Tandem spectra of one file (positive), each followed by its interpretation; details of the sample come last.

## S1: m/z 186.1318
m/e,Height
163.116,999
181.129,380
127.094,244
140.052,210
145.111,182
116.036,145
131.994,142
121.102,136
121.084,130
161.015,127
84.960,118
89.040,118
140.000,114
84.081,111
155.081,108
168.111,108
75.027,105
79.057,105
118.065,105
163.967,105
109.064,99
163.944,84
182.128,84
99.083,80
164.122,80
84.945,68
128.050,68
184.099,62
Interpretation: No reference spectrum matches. No formula scored well. By mass alone: 84.081 C5H10N+. Eluted at 187 s.

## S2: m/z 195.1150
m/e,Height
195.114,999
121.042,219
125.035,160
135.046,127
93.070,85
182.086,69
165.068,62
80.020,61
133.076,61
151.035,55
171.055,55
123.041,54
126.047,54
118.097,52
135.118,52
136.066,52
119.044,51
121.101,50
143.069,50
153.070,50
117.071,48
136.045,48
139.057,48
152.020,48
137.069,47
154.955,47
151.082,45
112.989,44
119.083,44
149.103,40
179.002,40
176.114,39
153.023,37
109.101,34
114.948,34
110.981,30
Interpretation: Ion formula probably C8H20O3P+. The call may need more than this one scan. Eluted at 188 s.

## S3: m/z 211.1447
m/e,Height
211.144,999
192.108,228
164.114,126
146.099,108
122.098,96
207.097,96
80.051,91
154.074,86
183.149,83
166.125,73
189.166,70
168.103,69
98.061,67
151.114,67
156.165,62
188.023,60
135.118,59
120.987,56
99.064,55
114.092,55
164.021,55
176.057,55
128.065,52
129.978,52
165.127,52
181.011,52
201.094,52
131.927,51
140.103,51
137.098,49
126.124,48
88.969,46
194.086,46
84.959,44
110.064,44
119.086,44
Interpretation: Ion formula probably C11H19N2O2+. Eluted at 188 s.

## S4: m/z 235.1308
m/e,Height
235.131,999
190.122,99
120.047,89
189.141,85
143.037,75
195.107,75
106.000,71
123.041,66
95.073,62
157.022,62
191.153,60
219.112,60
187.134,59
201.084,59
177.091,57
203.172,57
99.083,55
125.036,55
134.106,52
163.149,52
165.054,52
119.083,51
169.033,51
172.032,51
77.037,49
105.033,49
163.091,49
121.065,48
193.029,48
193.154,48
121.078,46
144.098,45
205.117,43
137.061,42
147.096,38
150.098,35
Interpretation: Ion formula probably C12H20NaO3+. This ion alone may not settle the call. Eluted at 188 s.

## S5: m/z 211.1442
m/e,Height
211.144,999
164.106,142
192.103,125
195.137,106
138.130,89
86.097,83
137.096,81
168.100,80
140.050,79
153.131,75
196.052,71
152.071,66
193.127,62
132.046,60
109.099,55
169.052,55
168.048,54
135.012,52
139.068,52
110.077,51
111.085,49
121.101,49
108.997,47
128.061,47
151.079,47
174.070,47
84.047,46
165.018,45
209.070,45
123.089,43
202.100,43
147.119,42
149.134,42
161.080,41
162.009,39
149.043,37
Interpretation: Ion formula probably C11H19N2O2+. A better scan would help confirm this. Eluted at 189 s.

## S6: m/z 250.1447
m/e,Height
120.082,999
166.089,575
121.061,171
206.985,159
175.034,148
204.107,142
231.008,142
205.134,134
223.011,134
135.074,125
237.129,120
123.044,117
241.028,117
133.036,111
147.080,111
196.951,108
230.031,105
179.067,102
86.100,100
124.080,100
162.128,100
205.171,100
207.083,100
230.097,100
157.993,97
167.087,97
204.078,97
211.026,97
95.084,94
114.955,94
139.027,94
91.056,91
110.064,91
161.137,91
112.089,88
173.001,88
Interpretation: Ion formula probably C14H20NO3+. Some main peaks are unassigned, so the spectrum may be mixed. Eluted at 189 s.

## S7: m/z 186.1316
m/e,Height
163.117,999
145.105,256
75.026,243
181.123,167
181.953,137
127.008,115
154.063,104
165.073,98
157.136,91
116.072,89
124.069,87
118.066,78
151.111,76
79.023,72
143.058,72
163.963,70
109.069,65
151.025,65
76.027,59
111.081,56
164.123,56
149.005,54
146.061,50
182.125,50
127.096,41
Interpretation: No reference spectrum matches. No formula scored well. Eluted at 189 s.

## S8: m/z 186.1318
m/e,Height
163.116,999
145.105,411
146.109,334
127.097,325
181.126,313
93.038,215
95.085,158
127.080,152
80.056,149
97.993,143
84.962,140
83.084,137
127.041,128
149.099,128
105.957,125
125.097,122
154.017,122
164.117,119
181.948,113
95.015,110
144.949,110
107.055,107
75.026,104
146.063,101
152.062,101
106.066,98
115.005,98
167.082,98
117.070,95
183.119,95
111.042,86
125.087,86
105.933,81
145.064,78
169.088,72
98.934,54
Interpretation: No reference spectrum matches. No formula scored well. Eluted at 191 s.

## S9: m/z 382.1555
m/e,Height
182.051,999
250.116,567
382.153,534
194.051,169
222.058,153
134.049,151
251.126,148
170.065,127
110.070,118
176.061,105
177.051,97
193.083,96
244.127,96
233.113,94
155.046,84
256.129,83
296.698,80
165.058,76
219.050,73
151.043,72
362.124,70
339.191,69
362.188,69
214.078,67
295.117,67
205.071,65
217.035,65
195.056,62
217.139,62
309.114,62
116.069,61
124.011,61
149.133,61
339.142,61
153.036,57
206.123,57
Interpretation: Likely formula C16H23N5O4S ([M+H]+, ion C16H24N5O4S+). (p = 0.75). Eluted at 192 s.
Peaks:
134.049 C7H6N2O+•
149.133 C11H17+
151.043 C5H11O3S+
155.046 C6H7N2O3+
170.065 C8H12NOS+
182.051 C6H8N5S+
194.051 C7H8N5S+
217.035 C9H5N4O3+
222.058 C11H12NO2S+
250.116 C13H18N2OS+•
251.126 C12H17N3O3+•
256.129 C11H18N3O4+
382.153 C16H24N5O4S+ (precursor)
Chance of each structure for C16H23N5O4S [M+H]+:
CSc1nc(NCC=C(C)C)c2ncn(C3OC(CO)C(O)C3O)c2n1: 44%
C=C(C)CCNc1nc(SC)nc2c1ncn2C1OC(CO)C(O)C1O: 6%
CSc1nc2c(NCC=C(C)C)ncnc2n1C1OC(CO)C(O)C1O: 5%
something else: 45%

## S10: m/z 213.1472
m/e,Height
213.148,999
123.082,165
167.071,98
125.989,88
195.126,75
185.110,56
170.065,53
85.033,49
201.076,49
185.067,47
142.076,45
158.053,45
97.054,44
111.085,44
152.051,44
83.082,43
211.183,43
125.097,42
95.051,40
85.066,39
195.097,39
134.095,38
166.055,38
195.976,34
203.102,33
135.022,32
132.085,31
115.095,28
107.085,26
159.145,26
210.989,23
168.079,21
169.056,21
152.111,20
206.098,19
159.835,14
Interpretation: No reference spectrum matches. No formula scored well. By mass alone: 107.085 C8H11+. Eluted at 193 s.

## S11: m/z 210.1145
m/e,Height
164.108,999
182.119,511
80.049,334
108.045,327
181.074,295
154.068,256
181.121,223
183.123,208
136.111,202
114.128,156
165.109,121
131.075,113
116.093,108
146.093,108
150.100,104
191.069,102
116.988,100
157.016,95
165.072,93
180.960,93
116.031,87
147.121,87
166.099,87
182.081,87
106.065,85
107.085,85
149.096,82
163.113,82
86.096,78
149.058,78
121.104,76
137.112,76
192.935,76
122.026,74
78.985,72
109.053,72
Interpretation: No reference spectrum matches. No formula scored well. Mass differences fit CO to 182.119, CH2O2 to 164.108. By mass alone: 164.108 C10H14NO+, 163.113 C11H15O+, 114.128 C7H16N+. Eluted at 195 s.

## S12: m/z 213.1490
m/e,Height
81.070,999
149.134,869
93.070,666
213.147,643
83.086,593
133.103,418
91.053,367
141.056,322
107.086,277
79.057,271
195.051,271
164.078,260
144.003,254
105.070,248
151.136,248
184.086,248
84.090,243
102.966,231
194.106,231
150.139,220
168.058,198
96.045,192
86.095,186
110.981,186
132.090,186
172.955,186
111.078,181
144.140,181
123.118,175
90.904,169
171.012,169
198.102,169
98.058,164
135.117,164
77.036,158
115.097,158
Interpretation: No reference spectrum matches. No formula scored well. Mass differences fit CH2O2 + H2O to 149.134. By mass alone: 149.134 C11H17+, 141.056 C7H9O3+, 135.117 C10H15+, 123.118 C9H15+, 107.086 C8H11+, 93.070 C7H9+, 83.086 C6H11+, 81.070 C6H9+. Eluted at 196 s.

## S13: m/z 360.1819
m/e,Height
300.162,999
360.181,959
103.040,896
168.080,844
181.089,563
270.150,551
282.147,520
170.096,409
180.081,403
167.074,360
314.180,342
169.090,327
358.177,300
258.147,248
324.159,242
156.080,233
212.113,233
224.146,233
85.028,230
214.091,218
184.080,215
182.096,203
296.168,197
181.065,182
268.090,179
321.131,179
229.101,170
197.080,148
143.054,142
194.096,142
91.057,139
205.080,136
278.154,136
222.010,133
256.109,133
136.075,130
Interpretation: Likely formula C20H25NO5 ([M+H]+, ion C20H26NO5+). (p = 0.75). Eluted at 197 s.
Peaks:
85.028 C4H5O2+
103.040 C4H7O3+
167.074 C12H9N+•
168.080 C9H12O3+•
169.090 C12H11N+•
170.096 C12H12N+
180.081 C13H10N+
181.065 C13H9O+
181.089 C13H11N+•
229.101 C18H13+
256.109 C16H16O3+•
270.150 C17H20NO2+
278.154 C19H20NO+
282.147 C15H22O5+•
300.162 C18H22NO3+
324.159 C20H22NO3+
360.181 C20H26NO5+ (precursor)

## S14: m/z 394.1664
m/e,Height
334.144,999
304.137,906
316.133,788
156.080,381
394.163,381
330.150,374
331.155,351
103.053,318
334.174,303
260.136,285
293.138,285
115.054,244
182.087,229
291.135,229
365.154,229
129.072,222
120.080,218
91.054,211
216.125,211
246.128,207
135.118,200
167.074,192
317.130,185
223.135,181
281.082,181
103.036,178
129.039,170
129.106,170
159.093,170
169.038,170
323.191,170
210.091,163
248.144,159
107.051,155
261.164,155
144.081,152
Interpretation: Ion formula probably C23H24NO5+. Eluted at 198 s.

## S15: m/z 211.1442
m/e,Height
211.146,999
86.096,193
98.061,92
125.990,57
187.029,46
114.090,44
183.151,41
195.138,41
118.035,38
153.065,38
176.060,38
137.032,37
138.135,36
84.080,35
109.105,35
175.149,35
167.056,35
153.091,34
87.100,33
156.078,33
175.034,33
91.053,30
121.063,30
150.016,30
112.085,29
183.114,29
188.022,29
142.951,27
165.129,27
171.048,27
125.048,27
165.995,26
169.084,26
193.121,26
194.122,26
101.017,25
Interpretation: Ion formula C11H19N2O2+; adduct and structure open. Eluted at 200 s.

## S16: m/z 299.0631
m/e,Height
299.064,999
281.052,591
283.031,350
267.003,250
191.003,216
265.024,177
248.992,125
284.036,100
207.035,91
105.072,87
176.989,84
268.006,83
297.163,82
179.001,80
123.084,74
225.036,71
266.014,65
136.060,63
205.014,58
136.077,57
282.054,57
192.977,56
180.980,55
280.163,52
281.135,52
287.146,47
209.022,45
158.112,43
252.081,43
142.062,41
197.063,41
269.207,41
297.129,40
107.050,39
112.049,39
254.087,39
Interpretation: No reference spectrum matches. No formula scored well. Mass differences fit H2O to 281.052. By mass alone: 136.077 C8H10NO+, 107.050 C7H7O+. Eluted at 201 s.

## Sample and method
Organism: Eggerthella lenta
Acquired on: maXis
Preparation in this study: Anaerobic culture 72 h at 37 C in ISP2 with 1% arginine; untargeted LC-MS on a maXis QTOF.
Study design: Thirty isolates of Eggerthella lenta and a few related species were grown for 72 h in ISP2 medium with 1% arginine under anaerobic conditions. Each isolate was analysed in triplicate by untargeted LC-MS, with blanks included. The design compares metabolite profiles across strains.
Time: 72 h
Setting: anaerobic, 37 C
Method: maXis
Medium: ISP2 with 1% arginine
Strain: CC82BHI2
Data set: UCSF E lenta cultures of 30 isolates
Tags: culture
Repository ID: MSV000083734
